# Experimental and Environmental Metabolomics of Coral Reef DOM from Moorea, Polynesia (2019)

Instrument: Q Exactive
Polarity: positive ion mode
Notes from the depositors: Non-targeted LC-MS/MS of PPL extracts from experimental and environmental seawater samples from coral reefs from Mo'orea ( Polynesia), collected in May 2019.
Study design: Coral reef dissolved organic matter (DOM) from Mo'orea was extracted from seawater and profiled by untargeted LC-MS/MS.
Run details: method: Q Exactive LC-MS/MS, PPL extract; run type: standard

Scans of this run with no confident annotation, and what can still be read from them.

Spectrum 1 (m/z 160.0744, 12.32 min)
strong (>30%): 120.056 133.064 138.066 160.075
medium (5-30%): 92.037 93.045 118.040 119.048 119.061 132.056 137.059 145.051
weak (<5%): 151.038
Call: Neutral losses: HCN to 133.064. Small ions: 145.051 C7H5N4+, 132.056 C7H6N3+, 120.056 C6H6N3+, 119.061 C7H7N2+, 118.040 C6H4N3+, 93.045 C5H5N2+.

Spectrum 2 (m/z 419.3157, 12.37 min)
strong (>30%): 85.101 [C6H13+] 149.023 [C8H5O3+]
medium (5-30%): 111.044 [C6H7O2+] 129.055 [C6H9O3+] 147.065 [C6H11O4+] 201.112 [C10H17O4+] 202.116 402.221
weak (<5%): 101.060 112.047 127.148 [C9H19+] 130.058 130.171 148.069 167.034 183.102 [C10H15O3+] 184.105 330.165
Call: Ion C26H43O4+, likely [M+H]+ of C26H42O4; structure open.
Structure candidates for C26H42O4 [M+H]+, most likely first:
- Diisononyl phthalate, CC(C)CCCCCCOC(=O)c1ccccc1C(=O)OCCCCCCC(C)C 30%
- Bis(3,5,5-trimethylhexyl) phthalate, CC(CCOC(=O)c1ccccc1C(=O)OCCC(C)CC(C)(C)C)CC(C)(C)C 6%
- Dinonyl phthalate, CCCCCCCCCOC(=O)c1ccccc1C(=O)OCCCCCCCCC 5%
- something else 59%

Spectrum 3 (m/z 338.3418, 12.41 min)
strong (>30%): 81.070 [C6H9+] 83.086 [C6H11+] 95.086 [C7H11+] 97.101 [C7H13+] 303.304 [C22H39+ (loss of H2O + NH3)] 321.315 [C22H41O+ (loss of NH3)] 338.342 [C22H44NO+ precursor]
medium (5-30%): 85.101 [C6H13+] 86.060 [C4H8NO+] 93.070 [C7H9+] 97.065 [C6H9O+] 100.076 [C5H10NO+] 107.086 [C8H11+] 109.101 [C8H13+] 111.081 [C7H11O+] 111.117 [C8H15+] 114.091 [C6H12NO+] 121.101 [C9H13+] 123.117 [C9H15+] 125.096 [C8H13O+] 125.133 [C9H17+] 128.107 [C7H14NO+] 135.117 [C10H15+] 139.112 [C9H15O+] 149.132 [C11H17+] 163.148 [C12H19+] 177.164 [C13H21+] 191.180
Call: Ion C22H44NO+, likely [M+H]+ of C22H43NO; structure open.

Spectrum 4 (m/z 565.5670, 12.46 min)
strong (>30%): 281.295 [C18H37N2+] 282.279 [C18H36NO+] 309.327 [C20H41N2+] 310.311 [C20H40NO+]
medium (5-30%): 299.306 [C18H39N2O+] 327.337 [C20H43N2O+] 565.567 [C36H73N2O2+ precursor]
Call: [M+H]+ of C36H72N2O2; probably N-[2-(hexadecanoylamino)ethyl]octadecanamide, CCCCCCCCCCCCCCCCCC(=O)NCCNC(=O)CCCCCCCCCCCCCCC or a near isomer.
Structure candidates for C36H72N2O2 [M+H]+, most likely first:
- N-[2-(hexadecanoylamino)ethyl]octadecanamide, CCCCCCCCCCCCCCCCCC(=O)NCCNC(=O)CCCCCCCCCCCCCCC 73%
- something else 27%

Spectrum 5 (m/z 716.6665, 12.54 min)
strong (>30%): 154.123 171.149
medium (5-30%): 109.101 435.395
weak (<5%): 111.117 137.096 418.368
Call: Small ions: 171.149 C9H19N2O+, 154.123 C9H16NO+, 109.101 C8H13+. Tentative formulas, best first: C45H86N3O3+, score 0.45.

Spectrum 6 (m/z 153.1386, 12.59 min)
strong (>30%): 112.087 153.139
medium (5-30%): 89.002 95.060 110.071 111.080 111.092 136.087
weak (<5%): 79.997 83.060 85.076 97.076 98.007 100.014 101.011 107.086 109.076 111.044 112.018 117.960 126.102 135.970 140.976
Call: Tentative composition C9H17N2+. This spectrum alone may not be enough to confirm it.

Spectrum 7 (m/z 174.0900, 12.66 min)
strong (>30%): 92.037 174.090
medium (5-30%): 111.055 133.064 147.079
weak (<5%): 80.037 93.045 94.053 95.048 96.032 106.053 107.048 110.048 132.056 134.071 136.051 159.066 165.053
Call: Neutral losses: HCN to 147.079. Small ions: 134.071 C7H8N3+, 132.056 C7H6N3+.

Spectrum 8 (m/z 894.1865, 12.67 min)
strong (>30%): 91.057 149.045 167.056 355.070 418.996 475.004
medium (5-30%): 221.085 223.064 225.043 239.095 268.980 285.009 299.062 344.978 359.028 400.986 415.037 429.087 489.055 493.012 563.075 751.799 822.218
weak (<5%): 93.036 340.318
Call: Likely siloxane background ion.

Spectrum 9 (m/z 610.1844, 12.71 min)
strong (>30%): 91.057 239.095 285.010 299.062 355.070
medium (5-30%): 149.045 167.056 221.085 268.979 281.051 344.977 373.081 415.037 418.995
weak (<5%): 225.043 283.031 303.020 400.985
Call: Likely siloxane background ion.

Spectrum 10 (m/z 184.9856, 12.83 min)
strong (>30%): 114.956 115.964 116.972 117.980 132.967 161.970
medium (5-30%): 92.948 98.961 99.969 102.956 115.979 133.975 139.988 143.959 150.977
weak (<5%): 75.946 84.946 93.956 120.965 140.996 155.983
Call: Likely inorganic or metal-containing ion.

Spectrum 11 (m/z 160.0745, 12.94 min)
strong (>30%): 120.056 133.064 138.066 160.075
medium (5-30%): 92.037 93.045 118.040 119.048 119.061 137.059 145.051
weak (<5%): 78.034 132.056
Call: Neutral losses: HCN to 133.064. Small ions: 145.051 C7H5N4+, 120.056 C6H6N3+, 119.061 C7H7N2+, 118.040 C6H4N3+, 93.045 C5H5N2+.

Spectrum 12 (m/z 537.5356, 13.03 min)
strong (>30%): 281.295 [C18H37N2+] 282.279 [C18H36NO+]
medium (5-30%): 299.306 [C18H39N2O+] 537.536 [C34H69N2O2+ precursor]
Call: [M+H]+ of C34H68N2O2; probably N-[2-(hexadecanoylamino)ethyl]hexadecanamide, CCCCCCCCCCCCCCCC(=O)NCCNC(=O)CCCCCCCCCCCCCCC or a near isomer.
Structure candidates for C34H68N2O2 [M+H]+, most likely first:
- N-[2-(hexadecanoylamino)ethyl]hexadecanamide, CCCCCCCCCCCCCCCC(=O)NCCNC(=O)CCCCCCCCCCCCCCC 73%
- 2-hexyl-N-[2-(2-hexyldecanoylamino)ethyl]decanamide, CCCCCCCCC(CCCCCC)C(=O)NCCNC(=O)C(CCCCCC)CCCCCCCC 4%
- something else 23%

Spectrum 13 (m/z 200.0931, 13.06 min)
strong (>30%): 109.040 118.040 [C6H4N3+ (loss of C4H6N2)] 136.051 159.067 [C8H7N4+ (loss of C2H3N)] 160.075 [C8H8N4+•] 200.093 [C10H10N5+ precursor]
medium (5-30%): 122.071 [C6H8N3+ (loss of C4H2N2)] 132.056 [C7H6N3+ (loss of C3H4N2)] 133.064 [C7H7N3+•] 173.082 [C9H9N4+ (loss of HCN)] 177.008 177.077
weak (<5%): 77.014 81.045 81.070 95.086 100.973 105.045 120.056 [C6H6N3+ (loss of C4H4N2)] 121.064 127.112 146.071 150.066 158.998 161.083 176.993
Call: The ion is C10H10N5+.

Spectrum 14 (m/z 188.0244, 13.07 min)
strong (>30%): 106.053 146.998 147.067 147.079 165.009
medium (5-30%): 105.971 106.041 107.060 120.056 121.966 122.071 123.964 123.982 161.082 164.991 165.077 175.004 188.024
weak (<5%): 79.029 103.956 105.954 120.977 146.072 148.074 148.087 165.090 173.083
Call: Probably not a sample metabolite as such: iron adduct ion, FeC5H12N2O2+. This scan alone may not settle the call.

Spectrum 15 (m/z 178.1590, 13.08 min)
strong (>30%): 178.159 [C12H20N+ precursor]
medium (5-30%): 91.054 [C7H7+ (loss of C5H13N)] 119.049 161.132 [C12H17+ (loss of NH3)]
weak (<5%): 88.022 95.061 96.056 105.070 [C8H9+ (loss of C4H11N)] 108.081 [C7H10N+ (loss of C5H10)] 110.072 119.086 [C9H11+ (loss of C3H9N)] 133.101 [C10H13+ (loss of C2H7N)] 136.087 137.082 150.128 [C10H16N+ (loss of C2H4)] 161.082
Call: Ion C12H20N+, likely [M+H]+ of C12H19N; structure open.

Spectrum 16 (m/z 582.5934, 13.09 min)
strong (>30%): 281.295 [C18H37N2+] 282.279 [C18H36NO+] 537.536 [C34H69N2O2+ (loss of C2H7N)]
medium (5-30%): 299.306 [C18H39N2O+] 357.147 457.349
weak (<5%): 124.087 242.927 399.180 502.379
Call: Ion C36H76N3O2+, likely [M+NH4]+ of C36H72N2O2; structure open.
Structure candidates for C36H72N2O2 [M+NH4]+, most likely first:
- N-[2-(hexadecanoylamino)ethyl]octadecanamide, CCCCCCCCCCCCCCCCCC(=O)NCCNC(=O)CCCCCCCCCCCCCCC 38%
- something else 62%

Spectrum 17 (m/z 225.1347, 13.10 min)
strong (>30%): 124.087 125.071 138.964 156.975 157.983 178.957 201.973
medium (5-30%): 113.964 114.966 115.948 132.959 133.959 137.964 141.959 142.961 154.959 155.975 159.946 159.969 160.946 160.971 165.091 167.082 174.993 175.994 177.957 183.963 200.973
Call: Tentative composition C10H17N4O2+. Another ion of the same compound would help confirm this. Some main peaks are unassigned, so the spectrum may be mixed.

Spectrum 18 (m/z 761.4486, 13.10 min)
strong (>30%): 535.434 [C31H60NaO5+]
medium (5-30%): 91.058 [C4H11S+] 285.243 [C17H33O3+] 299.062 301.059 [C9H17O9S+] 325.235 [C17H34NaO4+] 551.254 [C25H43O11S+] 761.445 [C37H70NaO12S+ precursor]
weak (<5%): 91.888 112.099 165.114 167.056 [C5H11O6+] 171.149 184.074 230.995 232.950 249.005 268.897 282.051 300.062 302.058 358.739 361.027 362.029 377.969 472.961 476.944
Call: Probably SQDG 28:0, C37H70O12S, as [M+Na]+.

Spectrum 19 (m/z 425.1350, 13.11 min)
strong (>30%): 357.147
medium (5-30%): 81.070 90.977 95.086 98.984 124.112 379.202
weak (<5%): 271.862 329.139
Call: Small ions: 124.112 C8H14N+, 95.086 C7H11+, 81.070 C6H9+. Tentative formulas, best first: C25H22NaO5+, score 0.15; C17H26N2NaO7S+, score 0.10.
